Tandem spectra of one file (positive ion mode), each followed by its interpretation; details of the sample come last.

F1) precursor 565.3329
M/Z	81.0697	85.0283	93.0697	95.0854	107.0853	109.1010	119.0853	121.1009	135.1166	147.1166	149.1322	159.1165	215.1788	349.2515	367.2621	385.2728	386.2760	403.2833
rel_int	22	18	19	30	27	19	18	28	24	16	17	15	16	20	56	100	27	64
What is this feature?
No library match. No formula scored well. By mass alone: 159.1165 C12H15+, 149.1322 C11H17+, 147.1166 C11H15+, 135.1166 C10H15+, 119.0853 C9H11+, 109.1010 C8H13+, 107.0853 C8H11+, 95.0854 C7H11+, 93.0697 C7H9+, 85.0283 C4H5O2+, 81.0697 C6H9+. RT 295 s.

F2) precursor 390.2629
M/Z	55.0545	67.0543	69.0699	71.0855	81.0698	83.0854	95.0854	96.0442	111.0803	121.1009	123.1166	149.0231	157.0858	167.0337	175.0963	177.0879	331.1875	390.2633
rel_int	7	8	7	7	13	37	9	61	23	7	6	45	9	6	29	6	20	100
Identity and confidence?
Ion formula C23H36NO4+; adduct and structure open. This scan alone may not settle the call. RT 297 s.
Assigned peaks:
  55.0545 C4H7+
  67.0543 C5H7+
  69.0699 C5H9+
  71.0855 C5H11+
  81.0698 C6H9+
  83.0854 C6H11+
  95.0854 C7H11+
  111.0803 C7H11O+
  123.1166 C9H15+
  149.0231 C8H5O3+
  157.0858 C8H13O3+
  167.0337 C8H7O4+
  175.0963 C8H15O4+
  390.2633 C23H36NO4+ (precursor)

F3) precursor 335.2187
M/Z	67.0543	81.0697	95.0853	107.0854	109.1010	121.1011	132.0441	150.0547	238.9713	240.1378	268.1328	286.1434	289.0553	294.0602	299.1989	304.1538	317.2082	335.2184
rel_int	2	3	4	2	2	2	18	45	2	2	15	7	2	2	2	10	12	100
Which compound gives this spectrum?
Ion formula C18H32NaO4+; adduct and structure open. This scan alone may not settle the call. RT 306 s.

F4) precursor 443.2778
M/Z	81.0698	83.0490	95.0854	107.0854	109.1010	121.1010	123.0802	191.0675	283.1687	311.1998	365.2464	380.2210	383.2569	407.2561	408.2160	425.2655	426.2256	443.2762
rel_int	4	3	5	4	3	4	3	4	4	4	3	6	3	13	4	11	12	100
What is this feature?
Best ion formula, uncertain: C27H39O5+. RT 297 s.
Assigned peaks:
  81.0698 C6H9+
  83.0490 C5H7O+
  95.0854 C7H11+
  107.0854 C8H11+
  109.1010 C8H13+
  123.0802 C8H11O+
  283.1687 C19H23O2+
  311.1998 C21H27O2+
  365.2464 C25H33O2+ (loss of C2H6O3)
  383.2569 C25H35O3+ (loss of C2H4O2)
  407.2561 C27H35O3+ (loss of 2 H2O)
  443.2762 C27H39O5+ (precursor)

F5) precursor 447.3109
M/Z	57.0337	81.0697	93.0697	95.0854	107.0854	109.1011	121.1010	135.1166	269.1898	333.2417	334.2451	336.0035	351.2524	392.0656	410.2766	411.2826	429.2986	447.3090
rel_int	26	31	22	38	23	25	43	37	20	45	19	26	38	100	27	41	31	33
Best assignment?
Best ion formula, uncertain: C27H43O5+. This scan alone may not settle the call. RT 308 s.
Assigned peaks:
  57.0337 C3H5O+
  81.0697 C6H9+
  93.0697 C7H9+
  95.0854 C7H11+
  107.0854 C8H11+
  109.1011 C8H13+
  135.1166 C10H15+
  269.1898 C19H25O+
  333.2417 C21H33O3+
  351.2524 C21H35O4+ (loss of C6H8O)
  429.2986 C27H41O4+ (loss of H2O)
  447.3090 C27H43O5+ (precursor)

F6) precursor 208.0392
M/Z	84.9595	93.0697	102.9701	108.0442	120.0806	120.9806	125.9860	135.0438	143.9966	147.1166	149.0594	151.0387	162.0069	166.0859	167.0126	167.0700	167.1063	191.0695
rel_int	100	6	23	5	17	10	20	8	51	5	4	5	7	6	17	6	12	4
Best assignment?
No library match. No formula scored well. RT 302 s.

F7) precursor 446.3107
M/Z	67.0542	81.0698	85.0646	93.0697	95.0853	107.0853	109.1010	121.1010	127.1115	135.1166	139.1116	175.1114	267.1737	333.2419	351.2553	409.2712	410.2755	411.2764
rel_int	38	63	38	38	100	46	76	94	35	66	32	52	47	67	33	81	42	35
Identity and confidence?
Best ion formula, uncertain: C23H44NO7+. This scan alone may not settle the call. RT 309 s.
Assigned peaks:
  67.0542 C5H7+
  81.0698 C6H9+
  85.0646 C5H9O+
  93.0697 C7H9+
  95.0853 C7H11+
  107.0853 C8H11+
  109.1010 C8H13+
  127.1115 C8H15O+
  135.1166 C10H15+
  139.1116 C9H15O+
  175.1114 C12H15O+
  333.2419 C21H33O3+

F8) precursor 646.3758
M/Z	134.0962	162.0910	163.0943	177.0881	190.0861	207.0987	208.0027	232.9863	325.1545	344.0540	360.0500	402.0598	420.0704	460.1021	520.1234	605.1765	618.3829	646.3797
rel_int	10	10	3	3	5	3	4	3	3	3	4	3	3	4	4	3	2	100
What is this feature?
Best ion formula, uncertain: C31H53N5NaO8+. This scan alone may not settle the call. RT 303 s.
Assigned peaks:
  134.0962 C9H12N+
  162.0910 C10H12NO+
  177.0881 C9H14NaO2+
  190.0861 C11H12NO2+
  207.0987 C10H16NaO3+
  618.3829 C30H53N5NaO7+ (loss of CO)
  646.3797 C31H53N5NaO8+ (precursor)

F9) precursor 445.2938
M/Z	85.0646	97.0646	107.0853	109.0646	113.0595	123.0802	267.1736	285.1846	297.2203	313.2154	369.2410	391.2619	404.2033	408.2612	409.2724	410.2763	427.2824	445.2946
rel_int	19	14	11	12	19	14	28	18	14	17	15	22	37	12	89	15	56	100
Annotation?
C27H41O5+; most likely C27H40O5 as [M+H]+. No structure assigned. RT 296 s.
Assigned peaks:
  85.0646 C5H9O+
  97.0646 C6H9O+
  107.0853 C8H11+
  109.0646 C7H9O+
  113.0595 C6H9O2+
  123.0802 C8H11O+
  267.1736 C19H23O+
  285.1846 C19H25O2+
  297.2203 C21H29O+
  313.2154 C21H29O2+
  369.2410 C24H33O3+ (loss of C3H8O2)
  391.2619 C27H35O2+ (loss of 3 H2O)
  409.2724 C27H37O3+ (loss of 2 H2O)
  427.2824 C27H39O4+ (loss of H2O)
  445.2946 C27H41O5+ (precursor)

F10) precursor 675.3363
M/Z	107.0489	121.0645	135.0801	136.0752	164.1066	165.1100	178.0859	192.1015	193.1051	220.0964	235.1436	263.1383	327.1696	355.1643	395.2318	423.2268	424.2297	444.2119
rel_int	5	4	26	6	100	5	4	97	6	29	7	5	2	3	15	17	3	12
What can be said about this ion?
Best ion formula, uncertain: C37H47N4O8+. RT 292 s.
Assigned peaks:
  107.0489 C7H7O+
  135.0801 C9H11O+
  136.0752 C8H10NO+
  164.1066 C10H14NO+
  192.1015 C11H14NO2+
  220.0964 C12H14NO3+
  235.1436 C13H19N2O2+
  263.1383 C14H19N2O3+
  395.2318 C24H31N2O3+
  423.2268 C25H31N2O4+
  444.2119 C23H30N3O6+

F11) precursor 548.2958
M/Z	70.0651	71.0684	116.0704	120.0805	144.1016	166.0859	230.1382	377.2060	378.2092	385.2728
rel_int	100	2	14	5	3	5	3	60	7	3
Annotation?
Best ion formula, uncertain: C26H47NO9P+. This scan alone may not settle the call. RT 304 s.
Possible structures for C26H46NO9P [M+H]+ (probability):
  AKML D, CC1CCCC=CCCCCCCCCC(O)C(O)C2OC2C(OP(=O)(O)OCCN)CC=CC(=O)O1 (38%)
  other (62%)
Assigned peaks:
  70.0651 C4H8N+
  116.0704 C5H10NO2+
  120.0805 C8H10N+
  166.0859 C9H12NO2+

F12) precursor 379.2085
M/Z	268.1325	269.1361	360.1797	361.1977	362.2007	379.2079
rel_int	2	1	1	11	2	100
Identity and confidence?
Best ion formula, uncertain: C19H32NaO6+. RT 294 s.
Possible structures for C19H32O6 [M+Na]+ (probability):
  CCCCCC(O)C=CC1C(=O)CC(O)C1CCOCCCC(=O)O (37%)
  other (63%)
Assigned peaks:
  361.1977 C19H30NaO5+ (loss of H2O)
  379.2079 C19H32NaO6+ (precursor)

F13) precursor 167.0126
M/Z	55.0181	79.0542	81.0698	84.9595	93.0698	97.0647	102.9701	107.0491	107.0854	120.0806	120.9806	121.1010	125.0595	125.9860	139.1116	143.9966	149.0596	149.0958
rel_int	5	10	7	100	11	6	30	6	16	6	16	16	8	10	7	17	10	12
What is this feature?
Likely inorganic or metal-containing ion. This scan alone may not settle the call. RT 307 s.

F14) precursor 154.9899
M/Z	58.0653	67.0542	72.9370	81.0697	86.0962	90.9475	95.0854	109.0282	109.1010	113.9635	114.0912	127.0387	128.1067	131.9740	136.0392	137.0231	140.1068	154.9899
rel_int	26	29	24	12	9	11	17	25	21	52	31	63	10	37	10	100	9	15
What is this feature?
Probably not a sample metabolite as such: iron adduct ion, FeC4H7N2O+. This scan alone may not settle the call. RT 300 s.

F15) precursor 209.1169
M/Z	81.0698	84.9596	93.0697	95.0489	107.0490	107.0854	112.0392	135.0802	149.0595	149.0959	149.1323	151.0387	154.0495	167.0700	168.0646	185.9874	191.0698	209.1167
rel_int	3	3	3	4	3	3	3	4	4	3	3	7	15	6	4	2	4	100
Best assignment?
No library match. No formula scored well. Precursor loses C3H6 to 167.0700, C2H4O2 to 149.0959. By mass alone: 149.1323 C11H17+, 149.0959 C10H13O+, 135.0802 C9H11O+, 107.0854 C8H11+, 107.0490 C7H7O+, 95.0489 C6H7O+, 93.0697 C7H9+, 81.0698 C6H9+. RT 308 s.

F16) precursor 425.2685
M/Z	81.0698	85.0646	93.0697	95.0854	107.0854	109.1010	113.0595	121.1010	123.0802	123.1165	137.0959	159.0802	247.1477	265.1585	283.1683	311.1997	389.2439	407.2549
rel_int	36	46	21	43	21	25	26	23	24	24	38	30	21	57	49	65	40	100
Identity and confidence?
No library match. No formula scored well. By mass alone: 137.0959 C9H13O+, 123.1165 C9H15+, 123.0802 C8H11O+, 113.0595 C6H9O2+, 109.1010 C8H13+, 107.0854 C8H11+, 95.0854 C7H11+, 93.0697 C7H9+, 85.0646 C5H9O+, 81.0698 C6H9+. RT 303 s.

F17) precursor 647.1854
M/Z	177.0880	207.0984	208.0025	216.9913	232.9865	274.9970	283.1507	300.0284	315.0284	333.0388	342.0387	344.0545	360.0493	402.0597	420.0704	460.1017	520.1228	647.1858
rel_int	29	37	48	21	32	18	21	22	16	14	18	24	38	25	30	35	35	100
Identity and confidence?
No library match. No formula scored well. RT 300 s.

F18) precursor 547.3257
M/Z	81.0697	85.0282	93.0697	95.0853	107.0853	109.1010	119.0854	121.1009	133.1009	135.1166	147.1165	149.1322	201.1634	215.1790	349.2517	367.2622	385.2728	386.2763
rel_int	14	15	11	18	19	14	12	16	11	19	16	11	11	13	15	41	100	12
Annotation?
C31H47O8+; most likely C31H46O8 as [M+H]+. No structure assigned. RT 293 s.
Assigned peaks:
  81.0697 C6H9+
  85.0282 C4H5O2+
  93.0697 C7H9+
  95.0853 C7H11+
  107.0853 C8H11+
  109.1010 C8H13+
  119.0854 C9H11+
  133.1009 C10H13+
  135.1166 C10H15+
  147.1165 C11H15+
  149.1322 C11H17+
  201.1634 C15H21+
  215.1790 C16H23+
  349.2517 C25H33O+
  367.2622 C25H35O2+
  385.2728 C25H37O3+

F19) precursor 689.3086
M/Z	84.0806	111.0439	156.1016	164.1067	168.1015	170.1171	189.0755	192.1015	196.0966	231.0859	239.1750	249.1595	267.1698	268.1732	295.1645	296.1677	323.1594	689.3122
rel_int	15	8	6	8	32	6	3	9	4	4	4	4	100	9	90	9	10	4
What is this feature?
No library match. Tentative formulas, best first: C26H49N4O17+, score 0.35. By mass alone: 170.1171 C9H16NO2+, 164.1067 C10H14NO+, 156.1016 C8H14NO2+, 111.0439 C6H7O2+, 84.0806 C5H10N+. RT 297 s.

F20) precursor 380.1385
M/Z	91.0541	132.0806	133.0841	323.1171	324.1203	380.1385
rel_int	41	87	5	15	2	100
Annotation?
[M+H]+ of C24H17N3O2, probably Benzomalvin B, CN1C(=O)c2ccccc2-n2c(nc3ccccc3c2=O)C1=Cc1ccccc1. Class: Pyrimidodiazepines. RT 311 s.
Possible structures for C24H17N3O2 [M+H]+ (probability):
  Benzomalvin B, CN1C(=O)c2ccccc2-n2c(nc3ccccc3c2=O)C1=Cc1ccccc1 (73%)
  other (27%)
Assigned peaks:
  91.0541 C7H7+ benzyl/tropylium
  132.0806 C9H10N+
  323.1171 C22H15N2O+ (loss of C2H3NO)
  380.1385 C24H18N3O2+ (precursor)

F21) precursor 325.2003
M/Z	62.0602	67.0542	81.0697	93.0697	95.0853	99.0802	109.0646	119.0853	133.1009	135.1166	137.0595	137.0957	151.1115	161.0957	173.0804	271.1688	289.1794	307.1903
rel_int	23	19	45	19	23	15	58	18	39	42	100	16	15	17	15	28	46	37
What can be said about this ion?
C18H29O5+; most likely C18H28O5 as [M+H]+. No structure assigned. RT 293 s.
Assigned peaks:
  67.0542 C5H7+
  81.0697 C6H9+
  93.0697 C7H9+
  95.0853 C7H11+
  99.0802 C6H11O+
  109.0646 C7H9O+
  119.0853 C9H11+
  133.1009 C10H13+
  135.1166 C10H15+
  137.0595 C8H9O2+
  137.0957 C9H13O+
  151.1115 C10H15O+
  161.0957 C11H13O+
  173.0804 C8H13O4+
  271.1688 C18H23O2+ (loss of 3 H2O)
  289.1794 C18H25O3+ (loss of 2 H2O)
  307.1903 C18H27O4+ (loss of H2O)

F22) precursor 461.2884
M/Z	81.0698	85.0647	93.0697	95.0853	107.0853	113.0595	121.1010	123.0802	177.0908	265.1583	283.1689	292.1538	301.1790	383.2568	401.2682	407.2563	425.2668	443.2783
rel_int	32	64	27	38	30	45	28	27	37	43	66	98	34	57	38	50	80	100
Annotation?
C27H41O6+; most likely C27H40O6 as [M+H]+. No structure assigned. Class: Steroids and steroid derivatives. RT 304 s.
Assigned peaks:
  81.0698 C6H9+
  85.0647 C5H9O+
  93.0697 C7H9+
  95.0853 C7H11+
  107.0853 C8H11+
  113.0595 C6H9O2+
  123.0802 C8H11O+
  177.0908 C11H13O2+
  283.1689 C19H23O2+
  301.1790 C19H25O3+
  383.2568 C25H35O3+ (loss of C2H6O3)
  401.2682 C25H37O4+ (loss of C2H4O2)
  407.2563 C27H35O3+ (loss of 3 H2O)
  425.2668 C27H37O4+ (loss of 2 H2O)
  443.2783 C27H39O5+ (loss of H2O)

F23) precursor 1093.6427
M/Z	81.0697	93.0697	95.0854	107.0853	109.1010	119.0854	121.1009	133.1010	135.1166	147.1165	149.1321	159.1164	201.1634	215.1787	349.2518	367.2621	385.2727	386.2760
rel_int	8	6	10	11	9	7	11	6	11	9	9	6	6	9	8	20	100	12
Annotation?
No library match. No formula scored well. By mass alone: 159.1164 C12H15+, 149.1321 C11H17+, 147.1165 C11H15+, 135.1166 C10H15+, 133.1010 C10H13+, 119.0854 C9H11+, 109.1010 C8H13+, 107.0853 C8H11+, 95.0854 C7H11+, 93.0697 C7H9+, 81.0697 C6H9+. RT 296 s.

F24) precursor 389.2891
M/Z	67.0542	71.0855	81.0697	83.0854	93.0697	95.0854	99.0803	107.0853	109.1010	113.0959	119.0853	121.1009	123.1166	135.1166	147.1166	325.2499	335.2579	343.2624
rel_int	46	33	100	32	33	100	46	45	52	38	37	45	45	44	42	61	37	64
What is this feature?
Best ion formula, uncertain: C21H41O6+. Another ion of the same compound would help confirm this. RT 300 s.
Assigned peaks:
  67.0542 C5H7+
  71.0855 C5H11+
  81.0697 C6H9+
  83.0854 C6H11+
  93.0697 C7H9+
  95.0854 C7H11+
  99.0803 C6H11O+
  107.0853 C8H11+
  109.1010 C8H13+
  113.0959 C7H13O+
  119.0853 C9H11+
  123.1166 C9H15+
  135.1166 C10H15+
  147.1166 C11H15+
  335.2579 C21H35O3+ (loss of 3 H2O)

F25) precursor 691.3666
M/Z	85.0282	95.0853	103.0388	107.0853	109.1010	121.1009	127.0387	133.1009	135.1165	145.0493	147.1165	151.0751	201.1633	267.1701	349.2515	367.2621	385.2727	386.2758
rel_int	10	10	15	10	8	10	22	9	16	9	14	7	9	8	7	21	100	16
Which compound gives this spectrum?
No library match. No formula scored well. Precursor loses C12H20O10 to 367.2621. By mass alone: 151.0751 C9H11O2+, 147.1165 C11H15+, 145.0493 C6H9O4+, 135.1165 C10H15+, 133.1009 C10H13+, 127.0387 C6H7O3+, 109.1010 C8H13+, 107.0853 C8H11+, 103.0388 C4H7O3+, 95.0853 C7H11+, 85.0282 C4H5O2+. RT 305 s.

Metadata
Source: Alternaria
Mass spectrometer: Q Exactive
Preparation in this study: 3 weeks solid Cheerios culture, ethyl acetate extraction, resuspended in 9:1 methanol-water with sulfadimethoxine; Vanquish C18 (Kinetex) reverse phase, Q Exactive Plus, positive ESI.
Sample metadata: extract: ethyl acetate; method: C18 reverse phase, positive ESI, Q Exactive; material: fungal culture extract; time: 3 weeks
Study: Chemical and Genetic Fungal Diversity
